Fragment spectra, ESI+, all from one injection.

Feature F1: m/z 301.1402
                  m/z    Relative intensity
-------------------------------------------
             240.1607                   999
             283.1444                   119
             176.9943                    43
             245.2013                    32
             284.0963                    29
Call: Ion formula C16H22NaO4+; adduct and structure open. This ion alone may not settle the call. Eluted at 6.4 min.

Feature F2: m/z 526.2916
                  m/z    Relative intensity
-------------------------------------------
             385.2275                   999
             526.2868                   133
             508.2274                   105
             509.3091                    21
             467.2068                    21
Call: Ion formula probably C27H45NO7P+. Likely class: Glycerophospholipids. This scan alone may not settle the call. Eluted at 6.6 min.

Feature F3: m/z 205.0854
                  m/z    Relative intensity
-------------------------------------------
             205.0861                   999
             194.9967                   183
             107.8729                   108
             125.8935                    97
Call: Ion formula probably C12H13O3+. Eluted at 6.6 min.

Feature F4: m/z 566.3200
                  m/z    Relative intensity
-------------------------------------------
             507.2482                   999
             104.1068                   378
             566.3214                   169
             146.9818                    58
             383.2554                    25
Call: Probably LPC 20:4, C28H50NO7P, as [M+Na]+. Eluted at 6.7 min.
Peaks:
566.3214 C28H50NNaO7P+ (precursor)
507.2482 C25H41NaO7P+
146.9818 C2H5NaO4P+
104.1068 C5H14NO+

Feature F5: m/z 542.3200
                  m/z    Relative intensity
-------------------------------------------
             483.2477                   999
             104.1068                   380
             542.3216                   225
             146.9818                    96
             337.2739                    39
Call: Likely formula C26H50NO7P ([M+Na]+, ion C26H50NNaO7P+). Likely class: Glycerophospholipids. Eluted at 6.8 min.
Peaks:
542.3216 C26H50NNaO7P+ (precursor)
483.2477 C23H41NaO7P+
146.9818 C2H5NaO4P+
104.1068 C5H14NO+

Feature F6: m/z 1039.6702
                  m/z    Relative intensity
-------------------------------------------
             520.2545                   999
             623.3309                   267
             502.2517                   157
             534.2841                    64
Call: Ion formula probably C52H101N2O14P2+. This scan alone may not settle the call. Much of the strong signal is not assigned to this ion. Eluted at 6.8 min.

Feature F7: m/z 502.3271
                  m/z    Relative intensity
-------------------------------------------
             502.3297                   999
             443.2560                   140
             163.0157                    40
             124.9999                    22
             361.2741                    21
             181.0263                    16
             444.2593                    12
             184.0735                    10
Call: Ion formula probably C26H49NO6P+. Eluted at 6.8 min.
Peaks:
502.3297 C26H49NO6P+ (precursor)
443.2560 C23H40O6P+
361.2741 C23H37O3+
184.0735 C5H15NO4P+
181.0263 C5H10O5P+
163.0157 C5H8O4P+
124.9999 C2H6O4P+

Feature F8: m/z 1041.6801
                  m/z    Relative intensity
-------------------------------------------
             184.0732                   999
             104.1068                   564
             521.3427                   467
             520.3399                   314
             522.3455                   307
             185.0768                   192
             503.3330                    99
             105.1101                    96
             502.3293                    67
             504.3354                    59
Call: Ion formula probably C52H101N2O14P2+. What was isolated is the M+2 isotope of that ion. Eluted at 6.9 min.

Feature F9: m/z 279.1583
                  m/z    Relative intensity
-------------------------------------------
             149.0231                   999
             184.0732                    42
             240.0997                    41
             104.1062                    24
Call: Tentatively Dibutyl phthalate, CCCCOC(=O)c1ccccc1C(=O)OCCCC or a related isomer (C16H22O4, [M+H]+). Likely class: Benzene and substituted derivatives. Eluted at 6.9 min.
Structure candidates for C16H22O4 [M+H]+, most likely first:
0.51 Dibutyl phthalate, CCCCOC(=O)c1ccccc1C(=O)OCCCC
0.07 Diisobutyl phthalate, CC(C)COC(=O)c1ccccc1C(=O)OCC(C)C
0.05 MEHP, CCCCC(CC)COC(=O)c1ccccc1C(=O)O
0.37 none of these
Peaks:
149.0231 C8H5O3+

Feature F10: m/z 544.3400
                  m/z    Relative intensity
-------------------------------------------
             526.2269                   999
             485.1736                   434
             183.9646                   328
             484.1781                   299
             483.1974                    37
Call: Ion formula C28H51NO7P+; adduct and structure open. This scan alone may not settle the call. Much of the strong signal is not assigned to this ion. Eluted at 6.9 min.

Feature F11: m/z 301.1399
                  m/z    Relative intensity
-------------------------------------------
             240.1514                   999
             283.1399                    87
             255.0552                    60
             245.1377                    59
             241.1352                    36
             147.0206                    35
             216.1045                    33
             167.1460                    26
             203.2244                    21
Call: Ion formula C16H22NaO4+; adduct and structure open. This ion alone may not settle the call. Eluted at 6.9 min.

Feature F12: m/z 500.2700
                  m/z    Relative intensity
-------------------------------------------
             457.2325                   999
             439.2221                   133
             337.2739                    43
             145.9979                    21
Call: Tentatively the lipid LPE 18:2 (C23H44NO7P, [M+Na]+). Eluted at 7.0 min.
Peaks:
457.2325 C21H39NaO7P+
439.2221 C21H37NaO6P+
337.2739 C21H37O3+

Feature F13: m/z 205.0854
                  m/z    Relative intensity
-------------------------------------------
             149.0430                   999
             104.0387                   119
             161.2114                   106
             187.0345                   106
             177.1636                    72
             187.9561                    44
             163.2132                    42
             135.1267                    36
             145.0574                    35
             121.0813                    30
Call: Ion formula probably C12H13O3+. This scan alone may not settle the call. Much of the strong signal is not assigned to this ion. Eluted at 7.0 min.

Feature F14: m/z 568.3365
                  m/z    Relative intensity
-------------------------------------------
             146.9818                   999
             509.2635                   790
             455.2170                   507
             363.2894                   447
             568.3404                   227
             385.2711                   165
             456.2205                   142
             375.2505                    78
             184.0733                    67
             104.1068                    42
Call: Likely formula C28H52NO7P ([M+Na]+, ion C28H52NNaO7P+). Likely class: Glycerophospholipids. This scan alone may not settle the call. Eluted at 7.1 min.
Peaks:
568.3404 C28H52NNaO7P+ (precursor)
509.2635 C25H43NaO7P+
455.2170 C21H37NaO7P+
375.2505 C21H36NaO4+
363.2894 C23H39O3+
146.9818 C2H5NaO4P+
104.1068 C5H14NO+

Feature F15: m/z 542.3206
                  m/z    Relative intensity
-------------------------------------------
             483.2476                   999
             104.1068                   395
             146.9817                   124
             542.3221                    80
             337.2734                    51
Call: Likely formula C26H50NO7P ([M+Na]+, ion C26H50NNaO7P+). Eluted at 7.1 min.
Peaks:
542.3221 C26H50NNaO7P+ (precursor)
483.2476 C23H41NaO7P+
337.2734 C21H37O3+
146.9817 C2H5NaO4P+
104.1068 C5H14NO+

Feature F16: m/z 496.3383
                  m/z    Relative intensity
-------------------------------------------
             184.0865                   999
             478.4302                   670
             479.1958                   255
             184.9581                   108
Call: Ion formula probably C24H51NO7P+. Much of the strong signal is not assigned to this ion. Eluted at 7.2 min.

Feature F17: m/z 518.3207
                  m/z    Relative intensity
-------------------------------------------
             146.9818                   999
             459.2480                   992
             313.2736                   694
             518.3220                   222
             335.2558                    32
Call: Tentatively the lipid LPC 16:0 (C24H50NO7P, [M+Na]+). Eluted at 7.2 min.
Peaks:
518.3220 C24H50NNaO7P+ (precursor)
459.2480 C21H41NaO7P+
313.2736 C19H37O3+
146.9818 C2H5NaO4P+

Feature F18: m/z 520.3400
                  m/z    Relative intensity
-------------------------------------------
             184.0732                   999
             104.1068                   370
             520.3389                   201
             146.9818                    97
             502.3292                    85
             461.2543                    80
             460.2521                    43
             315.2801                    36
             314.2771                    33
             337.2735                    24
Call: Tentatively the lipid LPC 18:2 (C26H50NO7P, [M+H]+). Eluted at 7.2 min.
Peaks:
520.3389 C26H51NO7P+ (precursor)
502.3292 C26H49NO6P+
184.0732 C5H15NO4P+
104.1068 C5H14NO+

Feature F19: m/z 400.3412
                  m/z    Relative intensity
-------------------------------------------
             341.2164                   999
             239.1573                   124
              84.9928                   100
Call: Ion formula probably C23H46NO4+. Much of the strong signal is not assigned to this ion. Eluted at 7.2 min.

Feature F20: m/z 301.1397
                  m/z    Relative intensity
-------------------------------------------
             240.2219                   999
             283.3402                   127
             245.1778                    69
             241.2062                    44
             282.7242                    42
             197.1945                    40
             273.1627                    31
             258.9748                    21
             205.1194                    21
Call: Ion formula C16H22NaO4+; adduct and structure open. This ion alone may not settle the call. Eluted at 7.3 min.

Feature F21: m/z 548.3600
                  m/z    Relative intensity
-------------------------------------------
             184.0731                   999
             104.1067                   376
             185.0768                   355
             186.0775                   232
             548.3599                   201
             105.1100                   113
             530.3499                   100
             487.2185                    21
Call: Tentatively the lipid LPC 20:3 (C28H52NO7P, [M+H]+). What was isolated is the M+2 isotope of that ion. Eluted at 7.3 min.

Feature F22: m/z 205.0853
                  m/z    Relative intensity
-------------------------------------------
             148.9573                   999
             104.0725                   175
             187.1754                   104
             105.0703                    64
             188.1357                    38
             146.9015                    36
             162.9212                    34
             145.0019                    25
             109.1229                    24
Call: Ion formula probably C12H13O3+. This scan alone may not settle the call. Much of the strong signal is not assigned to this ion. Eluted at 7.4 min.

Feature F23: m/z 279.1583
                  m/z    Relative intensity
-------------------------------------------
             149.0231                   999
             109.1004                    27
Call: Tentatively Dibutyl phthalate, CCCCOC(=O)c1ccccc1C(=O)OCCCC or a related isomer (C16H22O4, [M+H]+). Likely class: Benzene and substituted derivatives. Eluted at 7.4 min.
Structure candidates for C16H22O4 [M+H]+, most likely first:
0.52 Dibutyl phthalate, CCCCOC(=O)c1ccccc1C(=O)OCCCC
0.07 Diisobutyl phthalate, CC(C)COC(=O)c1ccccc1C(=O)OCC(C)C
0.05 MEHP, CCCCC(CC)COC(=O)c1ccccc1C(=O)O
0.36 none of these
Peaks:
149.0231 C8H5O3+

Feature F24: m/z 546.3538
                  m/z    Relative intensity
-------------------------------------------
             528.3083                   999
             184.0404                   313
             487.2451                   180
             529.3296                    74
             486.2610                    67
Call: Ion formula probably C28H53NO7P+. Much of the strong signal is not assigned to this ion. Eluted at 7.4 min.

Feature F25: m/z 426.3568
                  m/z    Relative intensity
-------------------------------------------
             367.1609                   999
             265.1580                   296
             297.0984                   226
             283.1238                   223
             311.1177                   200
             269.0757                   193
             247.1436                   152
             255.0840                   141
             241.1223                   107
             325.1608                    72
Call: Ion formula probably C25H48NO4+. This scan alone may not settle the call. Much of the strong signal is not assigned to this ion. Eluted at 7.5 min.

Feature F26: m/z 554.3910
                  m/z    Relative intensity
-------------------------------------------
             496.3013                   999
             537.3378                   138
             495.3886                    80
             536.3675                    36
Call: Ion formula probably C26H57N3O7P+. This scan alone may not settle the call. Much of the strong signal is not assigned to this ion. Eluted at 7.7 min.

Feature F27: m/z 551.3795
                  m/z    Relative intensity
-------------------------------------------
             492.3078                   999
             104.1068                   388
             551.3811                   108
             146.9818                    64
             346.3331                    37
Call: Mass differences fit C3H9N to 492.3078. Fragments with one fitting formula: 104.1068 C5H14NO+. Often a marker: 104.1068 (choline); isomers are possible. No formula scored well. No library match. Eluted at 7.7 min.

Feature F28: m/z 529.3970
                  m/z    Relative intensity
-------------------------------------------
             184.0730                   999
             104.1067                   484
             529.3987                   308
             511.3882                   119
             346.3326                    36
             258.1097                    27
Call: Mass differences fit H2O to 511.3882. Formula candidates: C32H53N2O4+ (score 0.57, explains 90%); C25H58N2O7P+ (score 0.38, explains 96%). The first would be C32H52N2O4 as [M+H]+. If C32H53N2O4+: main product ions: 511.3882 C32H51N2O3+, 104.1067 C5H14NO+. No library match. Eluted at 7.7 min.

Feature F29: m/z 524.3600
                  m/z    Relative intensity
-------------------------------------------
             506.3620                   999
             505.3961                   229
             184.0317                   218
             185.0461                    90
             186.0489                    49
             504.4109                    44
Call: Ion formula probably C26H53NO7P+. What was isolated is the M+2 isotope of that ion. Eluted at 7.7 min.

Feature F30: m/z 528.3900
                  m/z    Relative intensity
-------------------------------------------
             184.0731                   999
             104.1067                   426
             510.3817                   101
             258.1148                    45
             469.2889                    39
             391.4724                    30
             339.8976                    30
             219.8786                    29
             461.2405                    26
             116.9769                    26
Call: Mass differences fit H2O to 510.3817. Fragments with one fitting formula: 104.1067 C5H14NO+. Often a marker: 104.1067 (choline); isomers are possible. No formula scored well. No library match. Eluted at 7.7 min.

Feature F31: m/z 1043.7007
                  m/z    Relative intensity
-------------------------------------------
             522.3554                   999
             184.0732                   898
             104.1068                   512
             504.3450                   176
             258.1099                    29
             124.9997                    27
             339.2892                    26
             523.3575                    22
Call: Ion formula C52H105N2O14P2+; adduct and structure open. Likely class: Glycerophospholipids. Eluted at 7.8 min.
Peaks:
184.0732 C5H15NO4P+
104.1068 C5H14NO+

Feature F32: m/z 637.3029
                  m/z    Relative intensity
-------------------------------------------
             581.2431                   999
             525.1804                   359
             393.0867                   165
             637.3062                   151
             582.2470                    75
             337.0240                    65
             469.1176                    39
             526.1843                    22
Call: Ion formula probably C33H51O8P2+. This ion alone may not settle the call. Eluted at 7.8 min.
Peaks:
637.3062 C33H51O8P2+ (precursor)
581.2431 C29H43O8P2+
525.1804 C25H35O8P2+
393.0867 C15H23O8P2+
337.0240 C11H15O8P2+

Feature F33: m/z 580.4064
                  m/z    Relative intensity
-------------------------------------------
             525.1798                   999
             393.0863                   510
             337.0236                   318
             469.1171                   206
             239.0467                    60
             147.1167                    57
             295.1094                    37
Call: Ion formula probably C28H59N3O7P+. This scan alone may not settle the call. Much of the strong signal is not assigned to this ion. Eluted at 7.8 min.

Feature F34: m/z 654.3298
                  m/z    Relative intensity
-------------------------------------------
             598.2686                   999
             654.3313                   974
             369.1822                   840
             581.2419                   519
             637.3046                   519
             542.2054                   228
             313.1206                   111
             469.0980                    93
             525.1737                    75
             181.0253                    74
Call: Ion formula probably C33H54NO8P2+. This scan alone may not settle the call. Eluted at 7.8 min.
Peaks:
654.3313 C33H54NO8P2+ (precursor)
637.3046 C33H51O8P2+
598.2686 C29H46NO8P2+
581.2419 C29H43O8P2+
542.2054 C25H38NO8P2+
369.1822 C19H30O5P+
181.0253 C5H10O5P+

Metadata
Instrument: LTQ Velos ETD
Sample: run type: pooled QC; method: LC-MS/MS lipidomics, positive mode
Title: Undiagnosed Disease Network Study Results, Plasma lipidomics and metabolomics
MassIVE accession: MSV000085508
